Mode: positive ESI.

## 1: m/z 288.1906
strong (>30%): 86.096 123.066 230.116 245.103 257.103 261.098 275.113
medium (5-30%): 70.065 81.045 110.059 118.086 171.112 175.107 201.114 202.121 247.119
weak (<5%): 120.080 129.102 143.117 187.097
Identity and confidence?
Ion formula probably C13H26N3O4+. Some main peaks are unassigned, so the spectrum may be mixed. It comes off at 69 s.

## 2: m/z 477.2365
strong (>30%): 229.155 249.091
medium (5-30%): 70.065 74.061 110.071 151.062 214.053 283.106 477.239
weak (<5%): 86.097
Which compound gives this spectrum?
Ion C20H37N4O7S+, likely [M+H]+ of C20H36N4O7S; structure open. (p = 0.76). It comes off at 86 s.
Peak assignments: 477.239 = precursor | 283.106 = C8H19N4O5S+ | 229.155 = C11H21N2O3+ | 214.053 = C9H12NO3S+ | 151.062 = C8H9NO2+• | 110.071 = C5H8N3+ | 74.061 = C3H8NO+ | 70.065 = C4H8N+

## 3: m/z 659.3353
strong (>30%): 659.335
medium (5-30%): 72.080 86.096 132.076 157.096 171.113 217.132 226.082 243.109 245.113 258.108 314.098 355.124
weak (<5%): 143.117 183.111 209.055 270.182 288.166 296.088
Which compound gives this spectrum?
Ion C27H47N8O11+, likely [M+H]+ of C27H46N8O11; structure open. (p = 0.75). It comes off at 92 s.
Peak assignments: 659.335 = precursor | 288.166 = C11H22N5O4+ | 226.082 = C9H12N3O4+ | 217.132 = C13H17N2O+ | 209.055 = C9H9N2O4+ | 183.111 = C7H13N5O+• | 171.113 = C8H15N2O2+ | 157.096 = C7H13N2O2+ | 143.117 = C7H15N2O+ | 132.076 = C4H10N3O2+ | 86.096 = C5H12N+ | 72.080 = C4H10N+

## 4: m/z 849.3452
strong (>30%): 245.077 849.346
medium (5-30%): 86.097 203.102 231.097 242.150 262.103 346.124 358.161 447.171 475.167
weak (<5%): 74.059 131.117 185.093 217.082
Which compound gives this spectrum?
Low-mass fragments fit 131.117 C6H15N2O+, 86.097 C5H12N+. It comes off at 101 s.

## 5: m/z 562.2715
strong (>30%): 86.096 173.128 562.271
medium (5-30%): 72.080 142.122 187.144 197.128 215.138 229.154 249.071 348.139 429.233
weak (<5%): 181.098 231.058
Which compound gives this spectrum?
Ion formula probably C23H40N5O11+. The call may need more than this one scan. (p = 0.72). It comes off at 107 s.
Peak assignments: 562.271 = precursor | 348.139 = C13H22N3O8+ | 249.071 = C8H13N2O7+ | 229.154 = C11H21N2O3+ | 215.138 = C10H19N2O3+ | 197.128 = C10H17N2O2+ | 187.144 = C9H19N2O2+ | 181.098 = C9H13N2O2+ | 173.128 = C8H17N2O2+ | 142.122 = C8H16NO+ | 86.096 = C5H12N+ | 72.080 = C4H10N+

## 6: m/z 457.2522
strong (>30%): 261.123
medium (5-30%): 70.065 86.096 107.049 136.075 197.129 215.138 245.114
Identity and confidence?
Low-mass fragments fit 86.096 C5H12N+, 70.065 C4H8N+. It comes off at 108 s.

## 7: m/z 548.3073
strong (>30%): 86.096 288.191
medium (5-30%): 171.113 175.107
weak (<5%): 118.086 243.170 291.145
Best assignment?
Low-mass fragments fit 171.113 C8H15N2O2+, 86.096 C5H12N+. Often a marker: 86.096 (leucine or isoleucine immonium); isomers are possible. Candidate ion formulas, none certain: C27H42N5O7+ 0.12. It comes off at 111 s.

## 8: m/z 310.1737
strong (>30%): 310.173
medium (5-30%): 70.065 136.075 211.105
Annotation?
Ion formula probably C13H25N3NaO4+. Another ion of the same compound would help confirm this. (p = 0.70). It comes off at 112 s.
Peak assignments: 310.173 = precursor | 211.105 = C8H16N2NaO3+ (loss of C5H9NO) | 136.075 = C8H10NO+ | 70.065 = C4H8N+

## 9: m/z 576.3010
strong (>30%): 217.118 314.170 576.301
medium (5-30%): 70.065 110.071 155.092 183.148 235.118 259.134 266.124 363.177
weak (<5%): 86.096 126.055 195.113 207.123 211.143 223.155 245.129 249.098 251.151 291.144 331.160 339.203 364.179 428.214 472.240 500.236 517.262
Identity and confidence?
Low-mass fragments fit 155.092 C6H11N4O+, 126.055 C6H8NO2+, 110.071 C5H8N3+, 70.065 C4H8N+. Often a marker: 110.071 (histidine immonium), 70.065 (proline immonium); isomers are possible. Candidate ion formulas, none certain: C28H42N5O8+ 0.14. It comes off at 120 s.

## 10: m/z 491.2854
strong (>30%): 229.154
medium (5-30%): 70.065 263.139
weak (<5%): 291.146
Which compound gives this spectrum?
[M+H]+ of C25H38N4O6; a weak lead is tyrosyl-l-valyl-l-prolyl-l-leucine, CC(C)CC(NC(=O)C1CCCN1C(=O)C(NC(=O)C(N)Cc1ccc(O)cc1)C(C)C)C(=O)O or something close to it. (p = 0.52). It comes off at 145 s.
Peak assignments: 263.139 = C14H19N2O3+ | 229.154 = C11H21N2O3+ | 70.065 = C4H8N+
Chance of each structure for C25H38N4O6 [M+H]+: tyrosyl-l-valyl-l-prolyl-l-leucine, CC(C)CC(NC(=O)C1CCCN1C(=O)C(NC(=O)C(N)Cc1ccc(O)cc1)C(C)C)C(=O)O, p=0.33 | CCC(C)C(NC(=O)C1CCCN1C(=O)C(NC(=O)C(N)Cc1ccc(O)cc1)C(C)C)C(=O)O (in silico), p=0.04 | none of these, p=0.63

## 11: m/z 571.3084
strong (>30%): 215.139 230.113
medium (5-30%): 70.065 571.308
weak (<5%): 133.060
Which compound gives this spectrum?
Ion formula probably C25H43N6O9+. (p = 0.78). It comes off at 156 s.
Peak assignments: 571.308 = precursor | 230.113 = C9H16N3O4+ | 133.060 = C4H9N2O3+ | 70.065 = C4H8N+

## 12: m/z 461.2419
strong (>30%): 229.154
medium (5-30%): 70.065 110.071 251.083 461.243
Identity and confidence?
Ion formula C20H37N4O6S+; adduct and structure open. This scan alone may not settle the call. (p = 0.98). It comes off at 184 s.
Peak assignments: 461.243 = precursor | 229.154 = C11H21N2O3+ | 110.071 = C5H8N3+ | 70.065 = C4H8N+

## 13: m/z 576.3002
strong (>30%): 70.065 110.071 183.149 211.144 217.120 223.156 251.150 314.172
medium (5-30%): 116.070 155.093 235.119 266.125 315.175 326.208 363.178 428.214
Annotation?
Low-mass fragments fit 155.093 C6H11N4O+, 116.070 C5H10NO2+, 110.071 C5H8N3+, 70.065 C4H8N+. Often a marker: 110.071 (histidine immonium), 70.065 (proline immonium); isomers are possible. It comes off at 196 s.

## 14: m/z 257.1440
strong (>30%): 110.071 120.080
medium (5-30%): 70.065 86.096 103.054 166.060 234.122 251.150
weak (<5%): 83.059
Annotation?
Low-mass fragments fit 120.080 C8H10N+, 110.071 C5H8N3+, 86.096 C5H12N+, 70.065 C4H8N+. Often a marker: 120.080 (phenylalanine immonium), 110.071 (histidine immonium); isomers are possible. It comes off at 198 s.

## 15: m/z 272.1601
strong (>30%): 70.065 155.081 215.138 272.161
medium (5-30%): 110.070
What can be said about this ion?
Ion formula probably C12H22N3O4+. (p = 0.68). It comes off at 200 s.
Peak assignments: 272.161 = precursor | 215.138 = C10H19N2O3+ (loss of C2H3NO) | 155.081 = C7H11N2O2+ | 110.070 = C5H8N3+ | 70.065 = C4H8N+
Chance of each structure for C12H21N3O4 [M+H]+: CCCC(NC(=O)C1CCCN1C(=O)CN)C(=O)O (in silico), p=0.06 | Gly-Pro-Val, CC(C)C(NC(=O)C1CCCN1C(=O)CN)C(=O)O, p=0.05 | none of these, p=0.89

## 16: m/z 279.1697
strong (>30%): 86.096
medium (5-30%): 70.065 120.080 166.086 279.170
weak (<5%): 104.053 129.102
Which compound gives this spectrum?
Likely H-Leu-Phe-OH, CC(C)CC(N)C(=O)NC(Cc1ccccc1)C(=O)O or a close isomer (C15H22N2O3, [M+H]+). Class: Carboxylic acids and derivatives. (p = 0.74). It comes off at 204 s.
Peak assignments: 279.170 = precursor | 166.086 = C9H12NO2+ | 129.102 = C6H13N2O+ | 120.080 = C8H10N+ | 86.096 = C5H12N+ | 70.065 = C4H8N+
Chance of each structure for C15H22N2O3 [M+H]+: H-Leu-Phe-OH, CC(C)CC(N)C(=O)NC(Cc1ccccc1)C(=O)O, p=0.37 | H-Ile-Phe, CCC(C)C(N)C(=O)NC(Cc1ccccc1)C(=O)O, p=0.06 | none of these, p=0.57

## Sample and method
Mass spectrometer: impact II
Study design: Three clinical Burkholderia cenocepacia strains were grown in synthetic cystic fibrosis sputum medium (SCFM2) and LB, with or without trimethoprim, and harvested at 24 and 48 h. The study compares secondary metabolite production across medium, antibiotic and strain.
Extract: C18 solid-phase extraction
Medium: LB
Time: 24 h
Run type: medium control
Dose: 30 uM
Project: Burkholderia trimethoprim SCFM2vsLB
